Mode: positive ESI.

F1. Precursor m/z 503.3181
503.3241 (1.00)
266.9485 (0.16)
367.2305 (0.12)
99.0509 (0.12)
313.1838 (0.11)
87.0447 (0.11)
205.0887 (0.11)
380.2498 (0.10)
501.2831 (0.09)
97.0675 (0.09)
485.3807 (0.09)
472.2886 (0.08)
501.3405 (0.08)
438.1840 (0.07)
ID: By mass alone: 87.0447 C4H7O2+. Retention 5.7 min.

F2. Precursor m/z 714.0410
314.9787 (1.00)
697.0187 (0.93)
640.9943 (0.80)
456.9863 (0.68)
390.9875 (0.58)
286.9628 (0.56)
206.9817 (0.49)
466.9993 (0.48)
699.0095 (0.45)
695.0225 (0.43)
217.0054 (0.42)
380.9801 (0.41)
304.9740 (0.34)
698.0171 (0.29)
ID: Mass differences fit NH3 to 697.0187. Retention 5.7 min.

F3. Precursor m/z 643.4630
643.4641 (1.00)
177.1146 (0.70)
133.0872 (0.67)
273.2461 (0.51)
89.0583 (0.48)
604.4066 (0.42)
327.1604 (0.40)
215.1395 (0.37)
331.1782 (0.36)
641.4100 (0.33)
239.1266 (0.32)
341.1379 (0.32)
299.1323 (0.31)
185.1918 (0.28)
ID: Best ion formula, uncertain: C32H67O12+. A better scan would help confirm this. Some main peaks are unassigned, so the spectrum may be mixed. Retention 5.9 min.

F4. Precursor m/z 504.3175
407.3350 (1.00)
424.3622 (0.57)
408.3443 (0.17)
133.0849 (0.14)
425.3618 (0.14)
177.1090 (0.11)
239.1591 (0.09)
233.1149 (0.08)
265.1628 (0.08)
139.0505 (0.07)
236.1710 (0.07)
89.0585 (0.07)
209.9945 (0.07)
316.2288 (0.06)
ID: Tentatively C12-alkyl-5-ethoxy-sulfate, CCCCCCCCCCCCOCCOCCOCCOCCOCCOS(=O)(=O)O or a related isomer (C22H46O9S, [M+NH4]+). Retention 6.0 min.
Assigned peaks: 89.0585: C4H9O2+; 133.0849: C6H13O3+; 233.1149: C14H17O3+; 407.3350: C22H47O6+ loss of H3NO3S
Ranked candidates for C22H46O9S [M+NH4]+: C12-alkyl-5-ethoxy-sulfate, CCCCCCCCCCCCOCCOCCOCCOCCOCCOS(=O)(=O)O (0.57); none of these (0.43)

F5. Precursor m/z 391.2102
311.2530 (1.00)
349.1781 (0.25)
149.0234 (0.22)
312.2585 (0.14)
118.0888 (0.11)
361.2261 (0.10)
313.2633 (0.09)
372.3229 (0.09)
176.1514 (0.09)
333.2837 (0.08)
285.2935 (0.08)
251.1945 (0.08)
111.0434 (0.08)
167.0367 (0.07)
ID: Ion C17H36NaO6S+, likely [M+Na]+ of C17H36O6S; structure open. Class: Organic sulfuric acids and derivatives. This ion alone may not settle the call. Retention 6.2 min.
Assigned peaks: 111.0434: C6H7O2+; 167.0367: C5H11O4S+; 311.2530: C17H36NaO3+ loss of SO3

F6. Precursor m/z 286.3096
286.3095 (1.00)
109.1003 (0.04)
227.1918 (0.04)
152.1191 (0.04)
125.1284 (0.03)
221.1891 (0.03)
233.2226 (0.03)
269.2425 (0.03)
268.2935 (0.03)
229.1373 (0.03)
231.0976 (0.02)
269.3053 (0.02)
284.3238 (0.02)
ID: Best ion formula, uncertain: C18H40NO+. Retention 6.4 min.

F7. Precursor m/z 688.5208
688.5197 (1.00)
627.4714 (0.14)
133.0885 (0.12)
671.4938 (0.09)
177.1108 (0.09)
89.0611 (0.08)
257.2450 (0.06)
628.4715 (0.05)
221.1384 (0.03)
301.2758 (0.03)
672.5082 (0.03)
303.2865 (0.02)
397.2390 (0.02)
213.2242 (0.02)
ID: Best ion formula, uncertain: C34H74NO12+. Class: Organooxygen compounds. Retention 6.6 min.
Assigned peaks: 177.1108: C8H17O4+; 221.1384: C10H21O5+; 257.2450: C16H33O2+; 303.2865: C18H39O3+; 627.4714: C32H67O11+ loss of C2H7NO; 671.4938: C34H71O12+ loss of NH3; 688.5197: C34H74NO12+ (precursor)

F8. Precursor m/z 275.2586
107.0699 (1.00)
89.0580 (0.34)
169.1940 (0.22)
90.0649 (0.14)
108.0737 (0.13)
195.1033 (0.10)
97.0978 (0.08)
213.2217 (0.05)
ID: Tentatively 2-(2-dodecoxyethoxy)ethanol, CCCCCCCCCCCCOCCOCCO or a related isomer (C16H34O3, [M+H]+). A better scan would help confirm this. Retention 6.8 min.
Assigned peaks: 107.0699: C4H11O3+; 169.1940: C12H25+; 213.2217: C14H29O+ loss of C2H6O2
Ranked candidates for C16H34O3 [M+H]+: 2-(2-dodecoxyethoxy)ethanol, CCCCCCCCCCCCOCCOCCO (0.62); none of these (0.38)

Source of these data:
Species: Homo sapiens
Acquired on: maXis
Preparation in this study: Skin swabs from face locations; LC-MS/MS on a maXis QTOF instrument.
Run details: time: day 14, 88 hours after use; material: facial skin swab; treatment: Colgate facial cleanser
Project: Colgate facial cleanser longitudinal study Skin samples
Tags: Facial cleanser, skin, temporal
